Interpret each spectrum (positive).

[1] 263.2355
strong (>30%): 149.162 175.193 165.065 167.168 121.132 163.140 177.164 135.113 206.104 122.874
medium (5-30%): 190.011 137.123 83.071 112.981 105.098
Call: Ion formula C18H31O+; adduct and structure open. A better scan would help confirm this. Some main peaks are unassigned, so the spectrum may be mixed. Retention time: 24.4 min.

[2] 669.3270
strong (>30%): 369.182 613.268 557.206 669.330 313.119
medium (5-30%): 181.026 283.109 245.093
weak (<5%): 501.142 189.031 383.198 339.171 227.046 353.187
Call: Mass differences fit C4H8 to 613.268. Candidate ion formulas, none certain: C41H46N2NaO5+ 0.22. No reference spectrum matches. Retention time: 24.4 min.

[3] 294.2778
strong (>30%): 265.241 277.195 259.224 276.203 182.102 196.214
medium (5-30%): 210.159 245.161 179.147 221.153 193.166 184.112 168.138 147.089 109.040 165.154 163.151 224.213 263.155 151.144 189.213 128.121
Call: Best ion formula, uncertain: C19H36NO+. Some main peaks are unassigned, so the spectrum may be mixed. Retention time: 23.5 min.

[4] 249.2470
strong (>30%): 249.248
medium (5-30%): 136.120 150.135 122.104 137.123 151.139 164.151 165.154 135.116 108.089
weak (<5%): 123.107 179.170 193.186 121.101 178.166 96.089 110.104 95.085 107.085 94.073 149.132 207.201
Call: Mass differences fit C3H6 to 207.201, C4H8 to 193.186. Formula: undetermined. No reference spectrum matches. Retention time: 24.2 min.

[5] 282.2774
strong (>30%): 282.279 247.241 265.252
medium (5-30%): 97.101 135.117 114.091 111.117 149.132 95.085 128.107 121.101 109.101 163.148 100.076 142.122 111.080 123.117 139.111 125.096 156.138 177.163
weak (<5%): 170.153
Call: Tentatively the lipid FA 18:1 amide (C18H35NO, [M+H]+). (p = 0.50). Retention time: 24.1 min.
Peaks: 282.279 C18H36NO+ precursor | 265.252 C18H33O+ (NH3 lost) | 247.241 C18H31+ (H2O + NH3 lost) | 170.153 C10H20NO+ | 156.138 C9H18NO+ | 149.132 C11H17+ | 142.122 C8H16NO+ | 139.111 C9H15O+ | 135.117 C10H15+ | 128.107 C7H14NO+ | 125.096 C8H13O+ | 123.117 C9H15+ | 121.101 C9H13+ | 114.091 C6H12NO+ | 111.117 C8H15+ | 111.080 C7H11O+ | 109.101 C8H13+ | 100.076 C5H10NO+ | 97.101 C7H13+ | 95.085 C7H11+

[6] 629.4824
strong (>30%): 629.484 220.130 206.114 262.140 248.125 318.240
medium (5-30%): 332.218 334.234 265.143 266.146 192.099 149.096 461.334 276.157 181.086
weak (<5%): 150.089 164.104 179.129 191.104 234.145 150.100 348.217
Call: Likely formula C36H66N2O5 ([M+Na]+, ion C36H66N2NaO5+). (p = 0.76). Retention time: 24.4 min.
Peaks: 629.484 C36H66N2NaO5+ precursor | 461.334 C25H46N2NaO4+ | 334.234 C18H33NNaO3+ | 332.218 C18H31NNaO3+ | 318.240 C18H33NNaO2+ | 276.157 C14H23NNaO3+ | 265.143 C15H21O4+ | 262.140 C13H21NNaO3+ | 248.125 C12H19NNaO3+ | 220.130 C11H19NNaO2+ | 206.114 C10H17NNaO2+ | 192.099 C9H15NNaO2+ | 191.104 C10H16NaO2+ | 181.086 C10H13O3+ | 164.104 C8H15NNaO+ | 150.089 C7H13NNaO+ | 149.096 C10H13O+

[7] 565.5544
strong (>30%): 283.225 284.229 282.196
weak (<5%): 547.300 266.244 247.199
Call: Best ion formula, uncertain: C36H71N2O2+. The selected precursor is its M+2 isotope peak. Retention time: 23.8 min.

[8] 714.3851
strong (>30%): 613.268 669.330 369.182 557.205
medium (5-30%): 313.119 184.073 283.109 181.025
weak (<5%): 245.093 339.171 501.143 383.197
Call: Mass differences fit C2H7N to 669.330. Candidate ion formulas, none certain: C30H61NNaO16+ 0.11. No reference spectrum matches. Retention time: 24.5 min.

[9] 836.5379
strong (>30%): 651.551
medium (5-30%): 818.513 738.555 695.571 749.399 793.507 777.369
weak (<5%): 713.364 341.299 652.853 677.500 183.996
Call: Ion formula C46H79NO10P+; adduct and structure open. Likely class: Glycerophospholipids. A better scan would help confirm this. (p = 0.96). Retention time: 24.6 min.
Peaks: 738.555 C43H79O7P+• | 651.551 C40H75O6+

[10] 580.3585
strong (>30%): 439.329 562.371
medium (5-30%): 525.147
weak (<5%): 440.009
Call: Tentatively the lipid PE 23:1;O (C28H54NO9P, [M+H]+). A better scan would help confirm this. (p = 0.70). Retention time: 23.6 min.
Peaks: 439.329 C25H45NO5+•

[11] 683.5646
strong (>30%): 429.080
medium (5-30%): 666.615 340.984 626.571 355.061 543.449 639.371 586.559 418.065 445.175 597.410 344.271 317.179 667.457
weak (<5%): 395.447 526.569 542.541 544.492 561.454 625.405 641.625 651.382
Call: Likely siloxane background ion. A better scan would help confirm this. (p = 0.93). Retention time: 23.7 min.

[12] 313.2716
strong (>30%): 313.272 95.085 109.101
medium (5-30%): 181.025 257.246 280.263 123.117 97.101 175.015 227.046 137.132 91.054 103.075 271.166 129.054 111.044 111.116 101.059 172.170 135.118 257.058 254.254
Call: Tentatively the lipid MG 16:0 (C19H38O4, [M+H-H2O]+). (p = 0.68). Retention time: 24.6 min.
Peaks: 313.272 C19H37O3+ precursor | 257.246 C16H33O2+ (C3H4O lost) | 137.132 C10H17+ | 129.054 C6H9O3+ | 123.117 C9H15+ | 111.116 C8H15+ | 111.044 C6H7O2+ | 109.101 C8H13+ | 103.075 C5H11O2+ | 101.059 C5H9O2+ | 97.101 C7H13+ | 95.085 C7H11+ | 91.054 C7H7+

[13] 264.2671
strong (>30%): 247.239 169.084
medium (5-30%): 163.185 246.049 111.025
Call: Best ion formula, uncertain: C18H34N+. Retention time: 24.2 min.

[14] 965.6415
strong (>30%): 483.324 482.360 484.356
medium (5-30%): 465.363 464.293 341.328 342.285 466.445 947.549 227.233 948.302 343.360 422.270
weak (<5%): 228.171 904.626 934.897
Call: Best ion formula, uncertain: C46H97N2O14P2+. The selected precursor is its M+2 isotope peak. (p = 0.72). Retention time: 23.6 min.

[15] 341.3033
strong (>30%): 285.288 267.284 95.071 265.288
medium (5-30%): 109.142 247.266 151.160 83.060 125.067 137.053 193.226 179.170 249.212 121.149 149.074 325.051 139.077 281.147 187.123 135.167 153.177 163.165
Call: Ion formula C21H41O3+; adduct and structure open. A better scan would help confirm this. Retention time: 23.6 min.

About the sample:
Sample origin: Mus musculus
Mass spectrometer: LTQ Orbitrap Velos
Preparation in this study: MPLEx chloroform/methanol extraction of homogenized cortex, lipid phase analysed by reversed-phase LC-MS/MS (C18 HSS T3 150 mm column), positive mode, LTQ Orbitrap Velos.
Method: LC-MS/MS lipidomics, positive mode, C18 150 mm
Time: 6 days
Extract: MPLEx chloroform/methanol, lipid phase
Treatment: wild-type West Nile virus
Strain: C57BL/6J
Material: brain cortex
Data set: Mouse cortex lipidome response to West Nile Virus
